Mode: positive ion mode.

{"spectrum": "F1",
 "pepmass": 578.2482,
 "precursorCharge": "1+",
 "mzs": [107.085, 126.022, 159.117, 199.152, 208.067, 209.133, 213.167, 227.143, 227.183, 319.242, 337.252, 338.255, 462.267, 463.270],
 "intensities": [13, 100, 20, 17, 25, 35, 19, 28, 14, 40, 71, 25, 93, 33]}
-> Tentatively 3-Sulfocholyltaurine, CC(CCC(=O)NCCS(=O)(=O)O)C1CCC2C3C(O)CC4CC(OS(=O)(=O)O)CCC4(C)C3CC(O)C12C or a related isomer (C26H45NO10S2, [M+H-H2O]+). (p = 0.52). tR 3.3 min.
Peak formulas, by exact mass: 107.085 C8H11+ | 126.022 C2H8NO3S+ | 159.117 C12H15+ | 199.152 C12H23S+ | 209.133 C16H17+ | 213.167 C13H25S+ | 227.143 C16H19O+ | 227.183 C14H27S+ | 319.242 C24H31+ | 337.252 C24H33O+
Ranked candidates: 3-Sulfocholyltaurine, CC(CCC(=O)NCCS(=O)(=O)O)C1CCC2C3C(O)CC4CC(OS(=O)(=O)O)CCC4(C)C3CC(O)C12C as [M+H-H2O]+: 20% | CC(CCC(=O)NCCS(=O)(=O)O)C1CCC2C3C(OS(=O)(=O)O)CC4CC(O)CCC4(C)C3CC(O)C12C as [M+H-H2O]+: 7% | CC(CCC(=O)NCCS(=O)(=O)O)C1CCC2C3C(O)C=C4CC(OS(=O)(=O)O)CCC4(C)C3CCC12C as [M+H]+: 6% | none of these: 67%

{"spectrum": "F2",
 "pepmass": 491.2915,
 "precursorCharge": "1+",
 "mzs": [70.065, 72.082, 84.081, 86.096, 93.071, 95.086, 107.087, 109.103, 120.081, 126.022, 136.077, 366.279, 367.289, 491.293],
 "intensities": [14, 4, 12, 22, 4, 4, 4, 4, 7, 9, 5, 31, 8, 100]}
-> Small ions: 120.081 C8H10N+, 107.087 C8H11+, 95.086 C7H11+, 93.071 C7H9+, 86.096 C5H12N+, 84.081 C5H10N+, 72.082 C4H10N+, 70.065 C4H8N+. Possible markers: 120.081 (phenylalanine immonium), 86.096 (leucine or isoleucine immonium), 84.081 (lysine or pipecolate immonium). tR 3.3 min.

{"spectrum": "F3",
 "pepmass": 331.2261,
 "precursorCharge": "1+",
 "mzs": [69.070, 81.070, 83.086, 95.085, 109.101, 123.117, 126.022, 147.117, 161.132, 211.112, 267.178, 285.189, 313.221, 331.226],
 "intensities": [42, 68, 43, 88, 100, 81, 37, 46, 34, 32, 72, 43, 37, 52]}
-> Small ions: 161.132 C12H17+, 147.117 C11H15+, 123.117 C9H15+, 109.101 C8H13+, 95.085 C7H11+, 83.086 C6H11+, 81.070 C6H9+, 69.070 C5H9+. tR 3.3 min.

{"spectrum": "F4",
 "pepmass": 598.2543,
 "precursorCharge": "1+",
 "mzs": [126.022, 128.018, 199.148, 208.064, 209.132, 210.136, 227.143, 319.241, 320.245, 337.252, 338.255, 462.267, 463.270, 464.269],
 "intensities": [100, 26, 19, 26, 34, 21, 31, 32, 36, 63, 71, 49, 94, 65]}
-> Not annotated. tR 3.3 min.

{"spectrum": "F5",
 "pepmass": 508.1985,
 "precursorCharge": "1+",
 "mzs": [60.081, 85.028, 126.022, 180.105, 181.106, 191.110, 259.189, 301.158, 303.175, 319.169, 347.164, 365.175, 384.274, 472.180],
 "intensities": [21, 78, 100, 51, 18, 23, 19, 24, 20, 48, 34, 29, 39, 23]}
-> Ion formula probably C25H34NO8S+. (p = 0.76). tR 3.3 min.
Peak formulas, by exact mass: 60.081 C3H10N+ | 85.028 C4H5O2+ | 126.022 C2H8NO3S+ | 180.105 C7H18NO2S+ | 191.110 C9H19O2S+ | 259.189 C14H27O4+ | 301.158 C22H21O+ | 303.175 C22H23O+ | 319.169 C22H23O2+ | 347.164 C23H23O3+ | 365.175 C23H25O4+ | 472.180 C25H30NO6S+ loss of 2 H2O

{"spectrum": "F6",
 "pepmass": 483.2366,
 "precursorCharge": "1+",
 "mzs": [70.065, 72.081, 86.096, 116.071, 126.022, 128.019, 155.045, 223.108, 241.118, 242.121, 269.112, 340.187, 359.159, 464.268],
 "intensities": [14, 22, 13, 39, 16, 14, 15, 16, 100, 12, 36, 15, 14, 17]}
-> Small ions: 155.045 C6H7N2O3+, 116.071 C5H10NO2+, 86.096 C5H12N+, 72.081 C4H10N+, 70.065 C4H8N+. tR 3.3 min.

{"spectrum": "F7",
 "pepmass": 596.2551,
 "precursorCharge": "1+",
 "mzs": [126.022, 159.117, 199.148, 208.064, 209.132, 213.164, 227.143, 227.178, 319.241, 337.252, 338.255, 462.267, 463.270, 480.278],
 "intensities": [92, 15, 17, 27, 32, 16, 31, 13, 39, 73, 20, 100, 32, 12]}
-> Tentatively 3-Sulfocholyltaurine, CC(CCC(=O)NCCS(=O)(=O)O)C1CCC2C3C(O)CC4CC(OS(=O)(=O)O)CCC4(C)C3CC(O)C12C or a related isomer (C26H45NO10S2, [M+H]+). (p = 0.52). tR 3.4 min.
Peak formulas, by exact mass: 126.022 C2H8NO3S+ | 159.117 C12H15+ | 199.148 C15H19+ | 208.064 C7H14NO4S+ | 209.132 C16H17+ | 213.164 C16H21+ | 227.143 C16H19O+ | 227.178 C17H23+ | 319.241 C24H31+ | 337.252 C24H33O+ | 462.267 C22H40NO9+
Ranked candidates for C26H45NO10S2 [M+H]+: 3-Sulfocholyltaurine, CC(CCC(=O)NCCS(=O)(=O)O)C1CCC2C3C(O)CC4CC(OS(=O)(=O)O)CCC4(C)C3CC(O)C12C: 40% | CC(CCC(=O)NCCS(=O)(=O)O)C1CCC2C3C(OS(=O)(=O)O)CC4CC(O)CCC4(C)C3CC(O)C12C: 13% | CC(CCC(=O)NCCS(=O)(=O)O)C1CCC2C3C(OS(=O)(=O)O)C(O)C4CC(O)CCC4(C)C3CCC12C: 6% | none of these: 41%

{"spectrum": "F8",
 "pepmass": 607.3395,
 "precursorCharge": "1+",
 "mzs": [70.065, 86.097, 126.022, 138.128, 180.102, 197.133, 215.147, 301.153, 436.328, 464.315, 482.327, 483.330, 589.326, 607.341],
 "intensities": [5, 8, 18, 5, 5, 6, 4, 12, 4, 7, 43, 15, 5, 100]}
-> Small ions: 138.128 C9H16N+, 86.097 C5H12N+, 70.065 C4H8N+. Possible markers: 86.097 (leucine or isoleucine immonium). tR 3.4 min.

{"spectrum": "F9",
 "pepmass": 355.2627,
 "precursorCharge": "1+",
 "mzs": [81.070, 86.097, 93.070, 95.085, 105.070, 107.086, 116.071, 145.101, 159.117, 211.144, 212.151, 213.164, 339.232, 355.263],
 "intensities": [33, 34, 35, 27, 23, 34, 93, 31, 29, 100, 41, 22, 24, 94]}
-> Small ions: 159.117 C12H15+, 145.101 C11H13+, 116.071 C5H10NO2+, 107.086 C8H11+, 105.070 C8H9+, 95.085 C7H11+, 93.070 C7H9+, 86.097 C5H12N+, 81.070 C6H9+. Possible markers: 86.097 (leucine or isoleucine immonium). tR 3.4 min.

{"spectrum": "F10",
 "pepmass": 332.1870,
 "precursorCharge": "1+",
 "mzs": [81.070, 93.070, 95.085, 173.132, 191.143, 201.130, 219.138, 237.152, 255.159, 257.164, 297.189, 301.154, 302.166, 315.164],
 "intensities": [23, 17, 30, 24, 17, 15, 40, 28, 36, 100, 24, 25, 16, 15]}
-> Ion formula probably C16H30NO4S+. A better scan would help confirm this. tR 3.4 min.

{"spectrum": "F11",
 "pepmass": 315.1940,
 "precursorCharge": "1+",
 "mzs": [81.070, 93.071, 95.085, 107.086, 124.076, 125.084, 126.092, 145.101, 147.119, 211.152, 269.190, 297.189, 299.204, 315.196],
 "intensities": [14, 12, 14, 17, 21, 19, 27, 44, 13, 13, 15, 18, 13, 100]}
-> Neutral losses: CH2O2 to 269.190. Small ions: 145.101 C11H13+, 107.086 C8H11+, 95.085 C7H11+, 93.071 C7H9+, 81.070 C6H9+. tR 3.4 min.

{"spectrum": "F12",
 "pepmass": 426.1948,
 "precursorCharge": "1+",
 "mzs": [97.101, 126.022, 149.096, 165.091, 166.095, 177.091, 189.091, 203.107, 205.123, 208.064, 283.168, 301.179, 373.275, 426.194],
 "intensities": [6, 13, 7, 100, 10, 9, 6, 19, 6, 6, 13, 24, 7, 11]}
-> C21H32NO6S+; most likely C21H31NO6S as [M+H]+. No structure assigned. (p = 0.83). tR 3.4 min.
Peak formulas, by exact mass: 97.101 C7H13+ | 126.022 C2H8NO3S+ | 149.096 C10H13O+ | 165.091 C10H13O2+ | 177.091 C11H13O2+ | 189.091 C12H13O2+ | 203.107 C13H15O2+ | 205.123 C13H17O2+ | 208.064 C7H14NO4S+ | 283.168 C19H23O2+ | 301.179 C19H25O3+ | 426.194 precursor

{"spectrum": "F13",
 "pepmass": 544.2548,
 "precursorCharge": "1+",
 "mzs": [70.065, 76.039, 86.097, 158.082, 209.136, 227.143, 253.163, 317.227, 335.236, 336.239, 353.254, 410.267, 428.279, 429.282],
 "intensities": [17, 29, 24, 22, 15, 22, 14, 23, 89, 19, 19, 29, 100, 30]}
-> C26H42NO9S+; most likely C26H41NO9S as [M+H]+. No structure assigned. Class: Steroids and steroid derivatives. A better scan would help confirm this. (p = 0.79). tR 3.4 min.
Peak formulas, by exact mass: 70.065 C4H8N+ | 76.039 C2H6NO2+ | 86.097 C5H12N+ | 158.082 C7H12NO3+ | 209.136 C13H21S+ | 227.143 C16H19O+ | 335.236 C24H31O+ | 353.254 C17H37O7+ | 428.279 C23H40O7+•
Ranked candidates for C26H41NO9S [M+H]+: CC(CCC(=O)NCC(=O)O)C1CCC2C3C(=O)CC4CC(OS(=O)(=O)O)CCC4(C)C3CC(O)C12C (in silico): 7% | CC(CCC(=O)NCC(=O)O)C1CCC2C3C(=O)CC4CC(O)CCC4(C)C3CC(OS(=O)(=O)O)C12C (in silico): 3% | none of these: 90%

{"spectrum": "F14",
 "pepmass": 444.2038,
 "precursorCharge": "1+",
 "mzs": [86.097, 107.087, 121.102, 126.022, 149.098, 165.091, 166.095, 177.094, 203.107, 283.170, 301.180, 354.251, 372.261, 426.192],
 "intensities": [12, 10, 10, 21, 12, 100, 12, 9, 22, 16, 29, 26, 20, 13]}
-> Neutral losses: H2O to 426.192. Small ions: 121.102 C9H13+, 107.087 C8H11+, 86.097 C5H12N+. tR 3.4 min.

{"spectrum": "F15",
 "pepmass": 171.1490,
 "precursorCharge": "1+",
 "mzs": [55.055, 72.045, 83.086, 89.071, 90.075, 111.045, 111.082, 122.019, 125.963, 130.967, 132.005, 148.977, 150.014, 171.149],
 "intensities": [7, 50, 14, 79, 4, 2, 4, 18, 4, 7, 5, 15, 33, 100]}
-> [M+H]+ of C9H18N2O; best candidate, uncertain: 3-Cyclohexyl-1,1-dimethylurea, CN(C)C(=O)NC1CCCCC1. (p = 0.62). tR 3.4 min.
Peak formulas, by exact mass: 55.055 C4H7+ | 72.045 C3H6NO+ loss of C6H13N | 83.086 C6H11+ loss of C3H8N2O | 89.071 C3H9N2O+ loss of C6H10 | 171.149 precursor
Ranked candidates for C9H18N2O [M+H]+: 3-Cyclohexyl-1,1-dimethylurea, CN(C)C(=O)NC1CCCCC1: 62% | none of these: 38%

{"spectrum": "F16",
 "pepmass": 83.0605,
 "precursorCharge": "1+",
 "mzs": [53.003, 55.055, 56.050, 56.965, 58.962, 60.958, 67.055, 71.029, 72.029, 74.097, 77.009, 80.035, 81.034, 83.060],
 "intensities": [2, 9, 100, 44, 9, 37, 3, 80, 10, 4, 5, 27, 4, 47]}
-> Composition C4H7N2+; not identified further. A better scan would help confirm this. Much of the strong signal is not assigned to this ion. tR 3.4 min.

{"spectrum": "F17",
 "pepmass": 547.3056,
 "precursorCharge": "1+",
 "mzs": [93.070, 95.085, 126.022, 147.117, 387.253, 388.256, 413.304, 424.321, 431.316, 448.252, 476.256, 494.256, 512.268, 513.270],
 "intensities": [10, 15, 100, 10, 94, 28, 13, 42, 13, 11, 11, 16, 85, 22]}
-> Ion formula probably C26H47N2O8S+. Another ion of the same compound would help confirm this. (p = 0.83). tR 3.4 min.
Peak formulas, by exact mass: 93.070 C7H9+ | 95.085 C7H11+ | 126.022 C2H8NO3S+ | 147.117 C11H15+ | 387.253 C24H35O4+ | 413.304 C22H41N2O5+ | 424.321 C25H44O5+• | 431.316 C24H47O4S+ | 448.252 C25H38NO4S+ loss of CH9NO4 | 476.256 C22H40N2O7S+• | 494.256 C26H40NO6S+ loss of 2 H2O + NH3 | 512.268 C26H42NO7S+ loss of H2O + NH3

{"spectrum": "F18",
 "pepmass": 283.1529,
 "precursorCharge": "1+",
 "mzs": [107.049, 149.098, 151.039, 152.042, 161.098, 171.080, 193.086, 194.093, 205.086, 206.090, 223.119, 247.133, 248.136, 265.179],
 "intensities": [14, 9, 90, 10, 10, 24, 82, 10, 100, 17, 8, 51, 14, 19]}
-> C15H23O5+; most likely C15H22O5 as [M+H]+. No structure assigned. (p = 0.85). tR 3.4 min.
Peak formulas, by exact mass: 107.049 C7H7O+ | 151.039 C8H7O3+ | 171.080 C12H11O+ | 193.086 C11H13O3+ loss of C4H10O2 | 194.093 C11H14O3+• | 205.086 C12H13O3+ loss of C3H10O2 | 247.133 C15H19O3+ loss of 2 H2O

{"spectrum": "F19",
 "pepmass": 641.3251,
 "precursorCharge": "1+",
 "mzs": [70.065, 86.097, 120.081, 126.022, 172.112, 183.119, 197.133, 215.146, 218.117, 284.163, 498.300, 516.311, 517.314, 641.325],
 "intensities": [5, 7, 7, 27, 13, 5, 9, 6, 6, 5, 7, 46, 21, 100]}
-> Small ions: 172.112 C12H14N+, 120.081 C8H10N+, 86.097 C5H12N+, 70.065 C4H8N+. Possible markers: 120.081 (phenylalanine immonium). tR 3.5 min.

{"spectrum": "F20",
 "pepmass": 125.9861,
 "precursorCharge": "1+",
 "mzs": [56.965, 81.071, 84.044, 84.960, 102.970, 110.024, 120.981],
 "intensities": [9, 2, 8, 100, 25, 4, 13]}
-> Likely calcium adduct ion: CaC3H4NO2+. (p = 0.65). tR 3.5 min.

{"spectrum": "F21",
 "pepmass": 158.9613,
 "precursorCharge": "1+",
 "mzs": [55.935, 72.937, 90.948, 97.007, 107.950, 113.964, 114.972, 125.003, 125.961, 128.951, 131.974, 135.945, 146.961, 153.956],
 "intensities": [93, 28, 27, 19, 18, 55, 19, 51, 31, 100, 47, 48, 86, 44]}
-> Likely inorganic or metal-containing ion. (p = 0.80). tR 3.5 min.

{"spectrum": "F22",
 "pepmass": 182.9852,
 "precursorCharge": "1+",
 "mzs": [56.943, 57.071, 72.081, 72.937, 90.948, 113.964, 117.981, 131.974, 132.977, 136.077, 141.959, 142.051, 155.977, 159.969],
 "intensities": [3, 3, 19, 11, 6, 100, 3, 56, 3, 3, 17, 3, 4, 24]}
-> Likely inorganic or metal-containing ion. (p = 0.80). tR 3.5 min.

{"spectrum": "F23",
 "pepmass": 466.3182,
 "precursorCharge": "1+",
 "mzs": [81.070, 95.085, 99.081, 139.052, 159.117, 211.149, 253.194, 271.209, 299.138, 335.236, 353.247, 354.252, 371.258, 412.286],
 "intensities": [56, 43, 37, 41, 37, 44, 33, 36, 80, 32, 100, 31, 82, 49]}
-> Tentatively glycohyocholic acid, CC(CCC(=O)NCC(=O)O)C1CCC2C3C(O)C(O)C4CC(O)CCC4(C)C3CCC12C or a related isomer (C26H43NO6, [M+H]+). A better scan would help confirm this. (p = 0.68). tR 3.5 min.
Peak formulas, by exact mass: 81.070 C6H9+ | 95.085 C7H11+ | 99.081 C6H11O+ | 159.117 C12H15+ | 211.149 C16H19+ | 253.194 C19H25+ | 299.138 C14H21NO6+• | 335.236 C24H31O+ | 353.247 C24H33O2+ | 371.258 C24H35O3+ loss of C2H9NO3 | 412.286 C26H38NO3+ loss of 3 H2O

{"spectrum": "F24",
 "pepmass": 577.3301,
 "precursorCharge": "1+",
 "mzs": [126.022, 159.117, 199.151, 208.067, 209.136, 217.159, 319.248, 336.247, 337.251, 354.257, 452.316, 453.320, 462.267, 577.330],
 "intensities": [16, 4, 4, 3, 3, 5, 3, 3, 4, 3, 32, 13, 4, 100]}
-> Ion formula probably C31H49N2O6S+. Class: Steroids and steroid derivatives. (p = 0.76). tR 3.5 min.
Peak formulas, by exact mass: 126.022 C2H8NO3S+ | 159.117 C12H15+ | 199.151 C12H23S+ | 208.067 C10H12N2OS+• | 209.136 C13H21S+ | 217.159 C15H21O+ | 577.330 precursor

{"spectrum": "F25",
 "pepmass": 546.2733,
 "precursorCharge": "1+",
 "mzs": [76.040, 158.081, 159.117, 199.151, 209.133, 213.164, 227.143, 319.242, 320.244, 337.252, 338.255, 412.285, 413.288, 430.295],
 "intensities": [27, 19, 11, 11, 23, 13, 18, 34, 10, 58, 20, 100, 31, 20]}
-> Tentatively CC(CCC(=O)NCC(=O)O)C1CCC2C3C(O)CC4CC(OS(=O)(=O)O)CCC4(C)C3CC(O)C12C or a related isomer (C26H43NO9S, [M+H]+). (p = 0.52). tR 3.5 min.
Peak formulas, by exact mass: 76.040 C2H6NO2+ | 158.081 C7H12NO3+ | 159.117 C12H15+ | 199.151 C12H23S+ | 209.133 C16H17+ | 213.164 C16H21+ | 227.143 C16H19O+ | 319.242 C24H31+ | 337.252 C24H33O+ | 412.285 C23H40O6+•
Ranked candidates for C26H43NO9S [M+H]+: CC(CCC(=O)NCC(=O)O)C1CCC2C3C(O)CC4CC(OS(=O)(=O)O)CCC4(C)C3CC(O)C12C: 20% | CC(CCC(=O)NCC(=O)O)C1CCC2C3C(OS(=O)(=O)O)CC4CC(O)CCC4(C)C3CC(O)C12C: 6% | none of these: 74%

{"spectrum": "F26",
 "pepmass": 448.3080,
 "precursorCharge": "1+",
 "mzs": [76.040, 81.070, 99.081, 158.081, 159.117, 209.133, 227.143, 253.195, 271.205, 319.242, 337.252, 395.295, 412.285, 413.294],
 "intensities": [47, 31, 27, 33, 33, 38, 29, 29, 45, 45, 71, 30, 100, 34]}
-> Ion formula probably C26H42NO5+. A better scan would help confirm this. (p = 0.87). tR 3.5 min.
Peak formulas, by exact mass: 76.040 C2H6NO2+ | 81.070 C6H9+ | 99.081 C6H11O+ | 158.081 C7H12NO3+ | 159.117 C12H15+ | 209.133 C16H17+ | 227.143 C16H19O+ | 253.195 C19H25+ | 271.205 C19H27O+ | 319.242 C24H31+ | 337.252 C24H33O+ | 412.285 C26H38NO3+ loss of 2 H2O | 413.294 C26H39NO3+•

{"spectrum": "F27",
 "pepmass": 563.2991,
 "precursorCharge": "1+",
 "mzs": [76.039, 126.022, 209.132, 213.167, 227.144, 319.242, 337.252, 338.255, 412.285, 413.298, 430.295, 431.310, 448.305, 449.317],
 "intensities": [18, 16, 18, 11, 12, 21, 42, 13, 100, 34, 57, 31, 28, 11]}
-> Tentatively CC(CCC(=O)NCC(=O)O)C1CCC2C3C(O)CC4CC(OS(=O)(=O)O)CCC4(C)C3CC(O)C12C or a related isomer (C26H43NO9S, [M+NH4]+). Class: Steroids and steroid derivatives. (p = 0.52). tR 3.5 min.
Peak formulas, by exact mass: 76.039 C2H6NO2+ | 126.022 C2H8NO3S+ | 213.167 C13H25S+ | 227.144 C16H19O+ | 412.285 C23H40O6+• | 431.310 C22H43N2O6+
Ranked candidates for C26H43NO9S [M+NH4]+: CC(CCC(=O)NCC(=O)O)C1CCC2C3C(O)CC4CC(OS(=O)(=O)O)CCC4(C)C3CC(O)C12C: 27% | CC(CCC(=O)NCC(=O)O)C1CCC2C3C(OS(=O)(=O)O)CC4CC(O)CCC4(C)C3CC(O)C12C: 8% | none of these: 65%

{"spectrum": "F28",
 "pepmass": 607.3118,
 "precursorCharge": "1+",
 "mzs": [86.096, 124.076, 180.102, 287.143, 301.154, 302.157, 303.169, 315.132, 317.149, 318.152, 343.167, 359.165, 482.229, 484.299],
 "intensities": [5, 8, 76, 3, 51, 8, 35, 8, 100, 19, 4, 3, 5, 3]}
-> C33H43N4O7+; most likely C33H42N4O7 as [M+H]+. No structure assigned. (p = 0.75). tR 3.5 min.
Peak formulas, by exact mass: 86.096 C5H12N+ | 124.076 C7H10NO+ | 180.102 C10H14NO2+ | 301.154 C17H21N2O3+ | 303.169 C17H23N2O3+ | 315.132 C17H19N2O4+ | 317.149 C17H21N2O4+ | 482.229 C26H32N3O6+

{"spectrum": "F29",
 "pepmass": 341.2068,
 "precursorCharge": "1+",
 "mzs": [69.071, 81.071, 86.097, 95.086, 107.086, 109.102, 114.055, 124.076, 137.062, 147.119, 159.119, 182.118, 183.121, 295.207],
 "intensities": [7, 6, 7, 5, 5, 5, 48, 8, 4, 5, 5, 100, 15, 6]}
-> Formula candidates: C17H29N2O5+ (score 0.47, explains 69%). Small ions: 114.055 C5H8NO2+, 107.086 C8H11+, 95.086 C7H11+, 86.097 C5H12N+, 81.071 C6H9+, 69.071 C5H9+. tR 3.6 min.

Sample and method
Sample origin: Mus musculus
MS platform: Q-Exactive
Preparation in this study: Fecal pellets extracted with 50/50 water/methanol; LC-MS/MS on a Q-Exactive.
Run details: material: feces; extract: 50/50 water/methanol; medium: high-fat diet; genotype: LDLR knockout; setting: In chamber; time: collection 8; cage: 10; dose: 4 weeks; latitude and longitude as deposited: 32.84 N, 117.26 W; treatment: intermittent hypoxia (IHH)
Data set: Mouse Fecal Metabolites
Tags: Mouse, Fecal, Feces
